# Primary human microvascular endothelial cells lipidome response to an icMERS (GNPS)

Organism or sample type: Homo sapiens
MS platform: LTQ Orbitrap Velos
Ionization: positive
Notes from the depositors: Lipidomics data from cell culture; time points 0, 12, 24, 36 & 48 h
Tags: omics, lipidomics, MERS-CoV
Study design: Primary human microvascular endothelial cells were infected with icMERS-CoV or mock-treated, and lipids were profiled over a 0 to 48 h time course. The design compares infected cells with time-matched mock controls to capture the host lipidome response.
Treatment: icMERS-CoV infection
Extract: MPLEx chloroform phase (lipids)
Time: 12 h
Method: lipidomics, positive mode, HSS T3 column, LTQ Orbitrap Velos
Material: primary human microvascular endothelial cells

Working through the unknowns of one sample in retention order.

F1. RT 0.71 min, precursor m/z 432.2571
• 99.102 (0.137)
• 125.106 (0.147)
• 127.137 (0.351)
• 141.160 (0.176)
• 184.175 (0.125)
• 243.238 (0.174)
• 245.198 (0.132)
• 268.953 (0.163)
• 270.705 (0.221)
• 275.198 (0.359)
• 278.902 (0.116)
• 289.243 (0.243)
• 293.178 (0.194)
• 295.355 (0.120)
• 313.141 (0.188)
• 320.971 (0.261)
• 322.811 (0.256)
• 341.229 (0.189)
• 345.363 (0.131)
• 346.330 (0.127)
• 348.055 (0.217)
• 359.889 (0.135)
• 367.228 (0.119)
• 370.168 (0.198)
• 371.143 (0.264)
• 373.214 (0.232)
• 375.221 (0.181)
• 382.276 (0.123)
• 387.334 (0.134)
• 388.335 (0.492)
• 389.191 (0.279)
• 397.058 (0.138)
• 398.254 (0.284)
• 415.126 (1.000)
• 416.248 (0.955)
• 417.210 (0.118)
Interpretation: Fragments with one fitting formula: 125.106 C7H13N2+.

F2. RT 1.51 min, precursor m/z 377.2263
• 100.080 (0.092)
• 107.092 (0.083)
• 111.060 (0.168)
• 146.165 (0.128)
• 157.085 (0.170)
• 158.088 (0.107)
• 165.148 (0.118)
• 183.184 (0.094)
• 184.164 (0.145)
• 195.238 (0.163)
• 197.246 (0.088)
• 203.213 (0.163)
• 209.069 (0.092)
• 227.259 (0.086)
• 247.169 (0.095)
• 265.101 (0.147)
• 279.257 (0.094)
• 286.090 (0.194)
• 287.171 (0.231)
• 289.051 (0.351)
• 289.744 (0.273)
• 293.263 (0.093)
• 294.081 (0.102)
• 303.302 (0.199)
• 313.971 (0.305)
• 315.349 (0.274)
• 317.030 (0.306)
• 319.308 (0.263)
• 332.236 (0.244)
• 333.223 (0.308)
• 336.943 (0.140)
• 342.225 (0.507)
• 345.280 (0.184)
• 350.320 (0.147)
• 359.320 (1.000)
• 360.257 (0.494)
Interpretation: Fragments with one fitting formula: 157.085 C8H13O3+, 146.165 C7H20N3+.

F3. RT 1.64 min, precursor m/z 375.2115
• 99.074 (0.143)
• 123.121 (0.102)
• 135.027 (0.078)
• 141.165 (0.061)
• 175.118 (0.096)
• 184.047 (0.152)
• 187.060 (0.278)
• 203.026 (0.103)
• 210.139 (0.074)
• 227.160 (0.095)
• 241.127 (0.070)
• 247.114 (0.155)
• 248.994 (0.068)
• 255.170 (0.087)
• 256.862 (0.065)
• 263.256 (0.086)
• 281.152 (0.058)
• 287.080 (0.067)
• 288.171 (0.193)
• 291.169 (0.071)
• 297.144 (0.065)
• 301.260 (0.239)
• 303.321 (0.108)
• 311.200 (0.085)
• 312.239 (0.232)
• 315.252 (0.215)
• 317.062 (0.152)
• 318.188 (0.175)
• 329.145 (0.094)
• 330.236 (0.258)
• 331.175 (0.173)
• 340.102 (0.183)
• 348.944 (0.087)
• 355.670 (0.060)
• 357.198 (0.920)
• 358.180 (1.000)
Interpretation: Ion formula probably C18H27N6O3+.

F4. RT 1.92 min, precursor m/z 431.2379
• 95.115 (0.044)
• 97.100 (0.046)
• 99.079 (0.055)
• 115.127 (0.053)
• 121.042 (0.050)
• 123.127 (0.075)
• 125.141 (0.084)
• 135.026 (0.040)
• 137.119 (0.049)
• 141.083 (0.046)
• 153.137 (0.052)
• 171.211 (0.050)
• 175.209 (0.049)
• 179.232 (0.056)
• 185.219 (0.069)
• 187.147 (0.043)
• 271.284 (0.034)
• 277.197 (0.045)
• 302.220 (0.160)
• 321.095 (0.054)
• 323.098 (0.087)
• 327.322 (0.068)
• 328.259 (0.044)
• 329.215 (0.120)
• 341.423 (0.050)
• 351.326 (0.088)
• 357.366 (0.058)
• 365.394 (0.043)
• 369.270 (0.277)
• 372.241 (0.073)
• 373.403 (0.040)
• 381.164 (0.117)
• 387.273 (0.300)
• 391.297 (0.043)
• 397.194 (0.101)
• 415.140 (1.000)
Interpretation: Ion formula probably C23H36NaO6+. This scan alone may not settle the call. Some main peaks are unassigned, so the spectrum may be mixed.

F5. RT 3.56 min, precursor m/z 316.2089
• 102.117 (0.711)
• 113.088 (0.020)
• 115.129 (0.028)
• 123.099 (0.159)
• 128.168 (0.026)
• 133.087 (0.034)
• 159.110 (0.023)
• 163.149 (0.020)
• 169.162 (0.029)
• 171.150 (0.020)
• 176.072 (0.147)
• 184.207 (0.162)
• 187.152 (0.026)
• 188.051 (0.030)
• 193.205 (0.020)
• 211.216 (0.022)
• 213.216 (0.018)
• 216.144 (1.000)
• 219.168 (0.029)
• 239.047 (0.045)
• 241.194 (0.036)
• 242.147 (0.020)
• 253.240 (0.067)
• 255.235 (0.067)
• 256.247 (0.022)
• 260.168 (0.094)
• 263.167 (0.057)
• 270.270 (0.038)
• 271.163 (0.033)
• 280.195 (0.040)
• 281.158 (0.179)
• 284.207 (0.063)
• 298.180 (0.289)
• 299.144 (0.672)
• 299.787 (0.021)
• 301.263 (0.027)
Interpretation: The ion is C16H30NO5+. This scan alone may not settle the call. Some main peaks are unassigned, so the spectrum may be mixed.

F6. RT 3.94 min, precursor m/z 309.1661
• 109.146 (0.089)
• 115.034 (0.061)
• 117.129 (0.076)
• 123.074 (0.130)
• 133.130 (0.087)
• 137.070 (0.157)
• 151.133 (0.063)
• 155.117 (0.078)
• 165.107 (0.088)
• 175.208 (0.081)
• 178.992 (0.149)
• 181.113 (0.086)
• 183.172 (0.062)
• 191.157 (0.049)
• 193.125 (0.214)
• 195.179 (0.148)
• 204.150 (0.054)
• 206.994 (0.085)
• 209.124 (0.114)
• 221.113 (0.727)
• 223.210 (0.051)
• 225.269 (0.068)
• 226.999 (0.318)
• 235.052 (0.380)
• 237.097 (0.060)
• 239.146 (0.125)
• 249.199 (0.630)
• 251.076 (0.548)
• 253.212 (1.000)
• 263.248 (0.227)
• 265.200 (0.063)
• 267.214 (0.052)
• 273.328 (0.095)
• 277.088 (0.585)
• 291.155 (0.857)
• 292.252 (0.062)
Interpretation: Ion formula probably C17H25O5+. This scan alone may not settle the call. Some main peaks are unassigned, so the spectrum may be mixed.

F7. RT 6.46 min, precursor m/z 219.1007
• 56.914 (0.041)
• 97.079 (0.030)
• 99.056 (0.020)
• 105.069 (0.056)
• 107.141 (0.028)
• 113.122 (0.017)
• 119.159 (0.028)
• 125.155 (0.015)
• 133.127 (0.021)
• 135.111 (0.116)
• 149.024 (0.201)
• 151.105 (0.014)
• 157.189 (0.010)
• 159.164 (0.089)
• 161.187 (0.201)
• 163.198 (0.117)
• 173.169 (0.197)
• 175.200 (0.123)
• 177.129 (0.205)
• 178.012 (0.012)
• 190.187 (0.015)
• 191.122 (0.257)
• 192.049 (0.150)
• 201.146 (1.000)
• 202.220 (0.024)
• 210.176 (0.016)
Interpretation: The ion is C13H15O3+. This scan alone may not settle the call. Some main peaks are unassigned, so the spectrum may be mixed.

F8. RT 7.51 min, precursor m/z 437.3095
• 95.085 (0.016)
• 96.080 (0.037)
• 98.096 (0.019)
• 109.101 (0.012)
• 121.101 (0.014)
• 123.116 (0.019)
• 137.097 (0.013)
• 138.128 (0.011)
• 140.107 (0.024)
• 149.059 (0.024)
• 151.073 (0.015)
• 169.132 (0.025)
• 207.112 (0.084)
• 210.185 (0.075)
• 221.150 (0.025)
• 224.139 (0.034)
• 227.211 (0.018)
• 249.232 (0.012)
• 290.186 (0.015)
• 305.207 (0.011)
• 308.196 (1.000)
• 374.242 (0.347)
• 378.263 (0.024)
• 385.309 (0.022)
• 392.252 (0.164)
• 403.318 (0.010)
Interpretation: Ion formula probably C23H41N4O4+.
Fragment ions: 207.112 C11H15N2O2+; 210.185 C13H24NO+; 308.196 C16H26N3O3+ (C7H15NO lost); 374.242 C21H32N3O3+ (C2H9NO lost); 392.252 C21H34N3O4+ (C2H7N lost)

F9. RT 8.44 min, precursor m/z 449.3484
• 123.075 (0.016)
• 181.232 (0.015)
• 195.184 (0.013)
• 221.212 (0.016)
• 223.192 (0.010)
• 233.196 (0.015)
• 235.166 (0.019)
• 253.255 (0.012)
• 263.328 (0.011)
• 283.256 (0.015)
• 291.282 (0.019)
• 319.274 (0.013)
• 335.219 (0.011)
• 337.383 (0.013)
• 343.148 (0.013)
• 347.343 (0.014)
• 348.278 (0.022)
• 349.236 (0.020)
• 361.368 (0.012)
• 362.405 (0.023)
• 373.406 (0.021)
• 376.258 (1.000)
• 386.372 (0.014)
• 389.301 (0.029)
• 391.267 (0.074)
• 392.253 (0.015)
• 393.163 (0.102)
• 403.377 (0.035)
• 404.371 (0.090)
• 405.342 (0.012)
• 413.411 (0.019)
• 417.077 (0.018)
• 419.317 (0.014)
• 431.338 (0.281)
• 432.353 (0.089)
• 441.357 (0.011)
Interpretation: Candidate ion formulas, none certain: C25H45N4O3+ (score 0.23, explains 47%). Precursor loses H2O to 431.338.

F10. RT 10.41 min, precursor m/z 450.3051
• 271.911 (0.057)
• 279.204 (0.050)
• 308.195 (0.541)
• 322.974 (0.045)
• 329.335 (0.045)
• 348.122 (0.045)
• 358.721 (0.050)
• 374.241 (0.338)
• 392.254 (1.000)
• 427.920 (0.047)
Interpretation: Not annotated.

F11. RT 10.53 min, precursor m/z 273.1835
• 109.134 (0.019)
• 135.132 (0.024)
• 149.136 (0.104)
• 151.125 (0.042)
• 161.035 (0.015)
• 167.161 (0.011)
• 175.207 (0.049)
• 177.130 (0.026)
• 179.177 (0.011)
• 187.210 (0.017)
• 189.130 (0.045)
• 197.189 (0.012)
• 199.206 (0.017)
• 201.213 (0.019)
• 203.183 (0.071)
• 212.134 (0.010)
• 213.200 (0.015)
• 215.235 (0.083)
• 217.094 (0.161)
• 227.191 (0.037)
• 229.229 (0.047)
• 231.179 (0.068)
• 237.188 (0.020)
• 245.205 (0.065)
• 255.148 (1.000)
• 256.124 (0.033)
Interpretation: Ion formula probably C18H25O2+. This scan alone may not settle the call. Some main peaks are unassigned, so the spectrum may be mixed.

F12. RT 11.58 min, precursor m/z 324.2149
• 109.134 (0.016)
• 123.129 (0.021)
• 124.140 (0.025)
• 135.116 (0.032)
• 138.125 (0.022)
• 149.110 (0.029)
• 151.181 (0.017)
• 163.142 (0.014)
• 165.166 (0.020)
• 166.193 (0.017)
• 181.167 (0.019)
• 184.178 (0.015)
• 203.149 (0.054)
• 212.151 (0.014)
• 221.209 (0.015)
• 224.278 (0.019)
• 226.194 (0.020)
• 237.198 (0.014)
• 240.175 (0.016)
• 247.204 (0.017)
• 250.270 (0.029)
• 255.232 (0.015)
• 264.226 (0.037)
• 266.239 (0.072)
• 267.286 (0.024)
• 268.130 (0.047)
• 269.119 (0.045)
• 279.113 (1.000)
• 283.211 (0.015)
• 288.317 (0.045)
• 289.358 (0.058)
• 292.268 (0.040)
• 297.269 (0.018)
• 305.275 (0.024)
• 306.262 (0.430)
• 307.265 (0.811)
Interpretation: Ion formula probably C18H30NO4+. This scan alone may not settle the call. Some main peaks are unassigned, so the spectrum may be mixed.

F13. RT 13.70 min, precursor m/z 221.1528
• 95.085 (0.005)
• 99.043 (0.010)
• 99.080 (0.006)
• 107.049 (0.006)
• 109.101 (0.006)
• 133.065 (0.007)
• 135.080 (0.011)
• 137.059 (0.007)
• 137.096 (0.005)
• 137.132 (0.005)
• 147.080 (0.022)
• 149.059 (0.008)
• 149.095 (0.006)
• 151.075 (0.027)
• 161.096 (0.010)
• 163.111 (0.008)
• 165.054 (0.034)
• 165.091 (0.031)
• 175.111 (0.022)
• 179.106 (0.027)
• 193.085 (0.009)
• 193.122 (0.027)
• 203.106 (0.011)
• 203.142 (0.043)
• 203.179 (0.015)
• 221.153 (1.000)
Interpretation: Ion C14H21O2+, likely [M+H]+ of C14H20O2; structure open.
Fragment ions: 95.085 C7H11+ (C7H10O2 lost); 99.043 C5H7O2+ (C9H14 lost); 99.080 C6H11O+ (C8H10O lost); 107.049 C7H7O+ (C7H14O lost); 109.101 C8H13+ (C6H8O2 lost); 133.065 C9H9O+ (C5H12O lost); 135.080 C9H11O+ (C5H10O lost); 137.059 C8H9O2+ (C6H12 lost); 137.096 C9H13O+ (C5H8O lost); 137.132 C10H17+ (C4H4O2 lost); 147.080 C10H11O+ (C4H10O lost); 149.059 C9H9O2+ (C5H12 lost); 149.095 C10H13O+ (C4H8O lost); 151.075 C9H11O2+ (C5H10 lost); 161.096 C11H13O+ (C3H8O lost); 163.111 C11H15O+ (C3H6O lost); 165.091 C10H13O2+ (C4H8 lost); 175.111 C12H15O+ (C2H6O lost); 179.106 C11H15O2+ (C3H6 lost); 193.122 C12H17O2+ (C2H4 lost); 203.142 C14H19O+ (H2O lost); 221.153 C14H21O2+ (precursor)

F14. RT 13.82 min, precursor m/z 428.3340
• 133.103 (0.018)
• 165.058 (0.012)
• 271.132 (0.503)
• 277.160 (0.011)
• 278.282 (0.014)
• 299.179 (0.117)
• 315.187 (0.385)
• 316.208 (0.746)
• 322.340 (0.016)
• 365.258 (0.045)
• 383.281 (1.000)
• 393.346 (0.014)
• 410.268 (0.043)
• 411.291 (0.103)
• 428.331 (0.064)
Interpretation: The ion is C24H46NO5+. This scan alone may not settle the call. Some main peaks are unassigned, so the spectrum may be mixed.

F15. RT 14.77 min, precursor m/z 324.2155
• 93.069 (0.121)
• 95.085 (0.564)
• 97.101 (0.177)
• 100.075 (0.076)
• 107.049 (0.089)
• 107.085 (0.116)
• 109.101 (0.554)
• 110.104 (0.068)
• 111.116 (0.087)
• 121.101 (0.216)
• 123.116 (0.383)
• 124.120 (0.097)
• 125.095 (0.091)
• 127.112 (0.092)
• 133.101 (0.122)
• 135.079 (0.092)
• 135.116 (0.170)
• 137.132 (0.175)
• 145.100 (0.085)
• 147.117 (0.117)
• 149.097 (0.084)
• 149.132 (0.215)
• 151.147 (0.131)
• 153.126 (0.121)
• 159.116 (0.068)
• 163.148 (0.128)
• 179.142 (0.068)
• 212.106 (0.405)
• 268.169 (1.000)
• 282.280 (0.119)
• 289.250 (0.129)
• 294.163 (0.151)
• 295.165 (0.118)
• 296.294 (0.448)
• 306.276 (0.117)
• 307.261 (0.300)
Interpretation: Ion formula probably C18H30NO4+.
Fragment ions: 93.069 C7H9+; 95.085 C7H11+; 97.101 C7H13+; 107.049 C7H7O+; 107.085 C8H11+; 109.101 C8H13+; 111.116 C8H15+; 121.101 C9H13+; 123.116 C9H15+; 125.095 C8H13O+ (C10H17NO3 lost); 127.112 C8H15O+ (C10H15NO3 lost); 133.101 C10H13+ (C8H17NO4 lost); 135.079 C9H11O+ (C9H19NO3 lost); 135.116 C10H15+ (C8H15NO4 lost); 137.132 C10H17+ (C8H13NO4 lost); 145.100 C11H13+ (C7H17NO4 lost); 147.117 C11H15+ (C7H15NO4 lost); 149.132 C11H17+ (C7H13NO4 lost); 151.147 C11H19+ (C7H11NO4 lost); 153.126 C10H17O+ (C8H13NO3 lost); 159.116 C12H15+ (C6H15NO4 lost); 163.148 C12H19+ (C6H11NO4 lost); 179.142 C12H19O+ (C6H11NO3 lost)
